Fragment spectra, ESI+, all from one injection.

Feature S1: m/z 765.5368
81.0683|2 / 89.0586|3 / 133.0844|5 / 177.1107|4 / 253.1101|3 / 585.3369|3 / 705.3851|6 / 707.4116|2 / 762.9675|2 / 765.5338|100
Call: By mass alone: 89.0586 C4H9O2+. Eluted at 406 s.

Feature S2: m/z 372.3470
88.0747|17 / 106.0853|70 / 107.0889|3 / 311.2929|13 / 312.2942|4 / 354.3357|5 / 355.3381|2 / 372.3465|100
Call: Fragment formulas: 311.2929 C20H39O2+, 106.0853 C4H12NO2+, 88.0747 C4H10NO+. [M+H]+ of C22H45NO3; probably N,N-bis(2-hydroxyethyl)octadecanamide, CCCCCCCCCCCCCCCCCC(=O)N(CCO)CCO or a near isomer. Likely class: Fatty Acyls. Eluted at 439 s.
Ranked candidates for C22H45NO3 [M+H]+: N,N-bis(2-hydroxyethyl)octadecanamide, CCCCCCCCCCCCCCCCCC(=O)N(CCO)CCO, p=0.77 | not listed, p=0.23

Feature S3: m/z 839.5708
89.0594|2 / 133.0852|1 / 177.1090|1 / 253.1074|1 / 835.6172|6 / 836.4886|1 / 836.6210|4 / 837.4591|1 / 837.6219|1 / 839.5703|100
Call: Best ion formula, uncertain: C41H84NaO15+. Another ion of the same compound would help confirm this. Eluted at 390 s.

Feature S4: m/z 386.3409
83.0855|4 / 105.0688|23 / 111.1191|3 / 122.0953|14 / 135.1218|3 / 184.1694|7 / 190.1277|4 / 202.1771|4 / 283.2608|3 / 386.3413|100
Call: Peaks explained: 184.1694 C11H22NO+, 122.0953 C8H12N+, 105.0688 C8H9+, 83.0855 C6H11+. Ion C26H44NO+, likely [M+H]+ of C26H43NO; structure open. Eluted at 491 s.

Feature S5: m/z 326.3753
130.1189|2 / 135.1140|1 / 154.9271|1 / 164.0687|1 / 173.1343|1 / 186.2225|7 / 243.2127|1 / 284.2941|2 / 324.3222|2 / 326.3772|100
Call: Best ion formula, uncertain: C22H48N+. This scan alone may not settle the call. Eluted at 500 s.

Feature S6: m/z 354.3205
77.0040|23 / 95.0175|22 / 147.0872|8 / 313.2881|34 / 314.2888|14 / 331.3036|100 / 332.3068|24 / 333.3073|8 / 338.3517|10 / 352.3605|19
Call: No confident match or formula. Eluted at 498 s.

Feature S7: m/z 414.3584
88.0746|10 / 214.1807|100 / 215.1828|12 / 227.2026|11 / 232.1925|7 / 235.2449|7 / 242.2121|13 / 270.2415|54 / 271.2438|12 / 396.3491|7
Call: The ion is C24H48NO4+. This scan alone may not settle the call. Eluted at 455 s.

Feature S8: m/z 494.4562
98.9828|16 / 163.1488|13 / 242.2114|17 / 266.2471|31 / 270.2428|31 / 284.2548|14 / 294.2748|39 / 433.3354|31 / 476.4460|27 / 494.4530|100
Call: Fragment formulas: 270.2428 C16H32NO2+, 266.2471 C17H32NO+. Best ion formula, uncertain: C31H60NO3+. Eluted at 490 s.

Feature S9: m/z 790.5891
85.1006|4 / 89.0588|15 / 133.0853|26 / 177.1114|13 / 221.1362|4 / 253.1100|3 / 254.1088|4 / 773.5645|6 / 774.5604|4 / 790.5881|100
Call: Assigned ions: 133.0853 C6H13O3+, 89.0588 C4H9O2+. Ion C39H84NO14+, likely [M+NH4]+ of C39H80O14; structure open. Likely class: Organooxygen compounds. Eluted at 390 s.
Ranked candidates for C39H80O14 [M+NH4]+: CCCCCCCCCCCCCOCCOCCOCCOCCOCCOCCOCCOCCOCCOCCOCCOCCOCCO, p=0.37 | CC(C)CCCCCCCCCCOCCOCCOCCOCCOCCOCCOCCOCCOCCOCCOCCOCCOCCO, p=0.06 | not listed, p=0.57

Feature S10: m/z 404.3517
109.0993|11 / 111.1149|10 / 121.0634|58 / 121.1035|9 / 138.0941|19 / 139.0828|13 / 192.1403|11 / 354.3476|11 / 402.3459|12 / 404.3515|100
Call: Ion C26H46NO2+, likely [M+H]+ of C26H45NO2; structure open. Eluted at 474 s.

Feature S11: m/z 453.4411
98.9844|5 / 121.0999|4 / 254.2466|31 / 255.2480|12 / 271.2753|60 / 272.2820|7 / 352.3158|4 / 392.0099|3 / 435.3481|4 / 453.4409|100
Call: Best ion formula, uncertain: C28H57N2O2+. This scan alone may not settle the call. Eluted at 481 s.

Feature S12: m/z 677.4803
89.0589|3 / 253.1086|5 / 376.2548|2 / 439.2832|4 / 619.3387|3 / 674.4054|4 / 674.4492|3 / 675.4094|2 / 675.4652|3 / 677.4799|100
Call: By mass alone: 89.0589 C4H9O2+. Eluted at 406 s.

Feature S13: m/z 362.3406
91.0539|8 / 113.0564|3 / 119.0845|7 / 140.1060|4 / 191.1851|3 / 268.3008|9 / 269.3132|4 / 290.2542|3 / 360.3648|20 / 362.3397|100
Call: Best ion formula, uncertain: C24H44NO+. This scan alone may not settle the call. Eluted at 498 s.

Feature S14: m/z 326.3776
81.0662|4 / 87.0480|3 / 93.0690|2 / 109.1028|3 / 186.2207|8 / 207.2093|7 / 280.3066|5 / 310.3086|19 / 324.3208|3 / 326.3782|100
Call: Best ion formula, uncertain: C22H48N+. Eluted at 428 s.

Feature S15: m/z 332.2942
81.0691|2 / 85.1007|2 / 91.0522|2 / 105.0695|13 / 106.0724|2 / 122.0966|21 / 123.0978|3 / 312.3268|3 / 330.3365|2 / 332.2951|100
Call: Best ion formula, uncertain: C22H38NO+. This scan alone may not settle the call. Eluted at 452 s.

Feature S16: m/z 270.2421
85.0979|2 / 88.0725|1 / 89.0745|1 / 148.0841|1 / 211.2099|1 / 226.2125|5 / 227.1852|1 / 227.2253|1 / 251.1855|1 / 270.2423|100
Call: The ion is C16H32NO2+. Eluted at 515 s.

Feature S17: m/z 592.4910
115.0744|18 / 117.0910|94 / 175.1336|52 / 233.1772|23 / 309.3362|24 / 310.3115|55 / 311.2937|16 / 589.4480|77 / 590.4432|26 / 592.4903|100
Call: Best ion formula, uncertain: C34H67NNaO5+. Another ion of the same compound would help confirm this. Eluted at 518 s.

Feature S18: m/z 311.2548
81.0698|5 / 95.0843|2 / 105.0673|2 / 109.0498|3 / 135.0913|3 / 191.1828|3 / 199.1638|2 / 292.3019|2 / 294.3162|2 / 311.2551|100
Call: The ion is C17H36NaO3+. Another ion of the same compound would help confirm this. Eluted at 425 s.

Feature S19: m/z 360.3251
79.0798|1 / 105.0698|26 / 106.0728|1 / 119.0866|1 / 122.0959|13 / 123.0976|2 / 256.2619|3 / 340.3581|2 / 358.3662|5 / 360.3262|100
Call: Ion C24H42NO+, likely [M+H]+ of C24H41NO; structure open. This scan alone may not settle the call. Eluted at 485 s.

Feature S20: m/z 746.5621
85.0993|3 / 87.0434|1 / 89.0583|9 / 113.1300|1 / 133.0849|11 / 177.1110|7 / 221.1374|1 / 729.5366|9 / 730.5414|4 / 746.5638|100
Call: By mass alone: 89.0583 C4H9O2+, 87.0434 C4H7O2+. Eluted at 394 s.

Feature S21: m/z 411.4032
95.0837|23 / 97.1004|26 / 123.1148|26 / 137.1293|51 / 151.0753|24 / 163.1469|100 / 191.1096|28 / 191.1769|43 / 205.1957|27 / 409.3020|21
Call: By mass alone: 163.1469 C12H19+, 151.0753 C9H11O2+, 97.1004 C7H13+. Eluted at 510 s.

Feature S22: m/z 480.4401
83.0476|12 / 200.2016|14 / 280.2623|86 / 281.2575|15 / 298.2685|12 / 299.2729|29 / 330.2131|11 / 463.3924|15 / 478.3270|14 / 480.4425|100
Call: No annotation. Eluted at 474 s.

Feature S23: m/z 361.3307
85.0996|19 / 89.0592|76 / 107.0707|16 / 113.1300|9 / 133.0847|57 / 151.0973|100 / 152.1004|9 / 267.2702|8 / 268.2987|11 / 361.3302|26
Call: The ion is C21H45O4+. This scan alone may not settle the call. Eluted at 464 s.

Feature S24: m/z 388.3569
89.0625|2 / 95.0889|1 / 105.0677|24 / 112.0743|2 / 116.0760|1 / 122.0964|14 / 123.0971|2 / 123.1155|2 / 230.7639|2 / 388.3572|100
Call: The ion is C26H46NO+. This scan alone may not settle the call. Eluted at 515 s.

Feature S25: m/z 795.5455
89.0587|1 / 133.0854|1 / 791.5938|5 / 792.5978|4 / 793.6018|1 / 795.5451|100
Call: By mass alone: 133.0854 C6H13O3+, 89.0587 C4H9O2+. Eluted at 413 s.

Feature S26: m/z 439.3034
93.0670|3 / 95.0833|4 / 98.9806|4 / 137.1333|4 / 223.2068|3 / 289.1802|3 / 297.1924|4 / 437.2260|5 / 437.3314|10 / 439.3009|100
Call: Unassigned. Eluted at 484 s.

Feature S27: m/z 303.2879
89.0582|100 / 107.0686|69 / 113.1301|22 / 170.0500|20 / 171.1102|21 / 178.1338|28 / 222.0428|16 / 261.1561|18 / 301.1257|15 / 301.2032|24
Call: Best ion formula, uncertain: C18H39O3+. This scan alone may not settle the call. Some main peaks are unassigned, so the spectrum may be mixed. Eluted at 447 s.

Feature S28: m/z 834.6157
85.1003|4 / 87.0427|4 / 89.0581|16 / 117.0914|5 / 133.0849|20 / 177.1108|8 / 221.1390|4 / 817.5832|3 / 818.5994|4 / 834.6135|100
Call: Neutral losses: NH3 to 817.5832. Fragment formulas: 177.1108 C8H17O4+, 133.0849 C6H13O3+. Best ion formula, uncertain: C41H88NO15+. Likely class: Organooxygen compounds. Eluted at 391 s.

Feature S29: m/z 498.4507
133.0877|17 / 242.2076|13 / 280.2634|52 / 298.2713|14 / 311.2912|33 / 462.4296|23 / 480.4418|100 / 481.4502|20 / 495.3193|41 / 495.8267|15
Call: Neutral losses: 2 H2O to 462.4296. The ion is C30H60NO4+. Eluted at 477 s.

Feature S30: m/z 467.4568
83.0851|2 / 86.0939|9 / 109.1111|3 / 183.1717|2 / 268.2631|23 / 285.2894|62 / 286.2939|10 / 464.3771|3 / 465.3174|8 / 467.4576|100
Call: Formula candidates: C29H59N2O2+ (score 0.19, explains 36%). Eluted at 488 s.

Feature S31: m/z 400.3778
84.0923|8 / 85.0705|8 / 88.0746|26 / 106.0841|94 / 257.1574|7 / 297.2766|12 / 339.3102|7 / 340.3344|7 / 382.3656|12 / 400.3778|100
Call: Neutral losses: H2O to 382.3656. Ion C24H50NO3+, likely [M+H]+ of C24H49NO3; structure open. Eluted at 477 s.

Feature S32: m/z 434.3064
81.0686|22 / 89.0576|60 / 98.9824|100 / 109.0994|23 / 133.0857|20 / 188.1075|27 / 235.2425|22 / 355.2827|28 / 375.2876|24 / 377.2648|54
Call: By mass alone: 133.0857 C6H13O3+, 81.0686 C6H9+. Eluted at 449 s.

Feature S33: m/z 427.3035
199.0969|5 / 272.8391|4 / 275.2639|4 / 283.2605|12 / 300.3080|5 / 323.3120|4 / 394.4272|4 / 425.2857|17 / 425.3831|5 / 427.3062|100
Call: Not annotated. Eluted at 454 s.

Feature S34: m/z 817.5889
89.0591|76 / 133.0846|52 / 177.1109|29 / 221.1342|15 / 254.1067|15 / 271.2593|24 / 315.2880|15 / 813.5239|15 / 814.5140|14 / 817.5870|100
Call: Main product ions: 315.2880 C19H39O3+, 177.1109 C8H17O4+, 133.0846 C6H13O3+, 89.0591 C4H9O2+. Best ion formula, uncertain: C41H85O15+. Eluted at 413 s.
Ranked candidates for C41H84O15 [M+H]+: CCCCCCCCCCCCCOCCOCCOCCOCCOCCOCCOCCOCCOCCOCCOCCOCCOCCOCCO, p=0.43 | not listed, p=0.57

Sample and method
Organism or sample type: Homo sapiens
Instrument: maXis impact HD
Study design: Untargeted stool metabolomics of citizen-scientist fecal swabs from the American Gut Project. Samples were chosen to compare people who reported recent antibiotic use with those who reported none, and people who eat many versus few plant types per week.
Extract: 90% ethanol-water
Method: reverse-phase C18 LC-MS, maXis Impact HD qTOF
Material: stool (fecal swab)
Study: American Gut Phase 1 - Metabolomics
Repository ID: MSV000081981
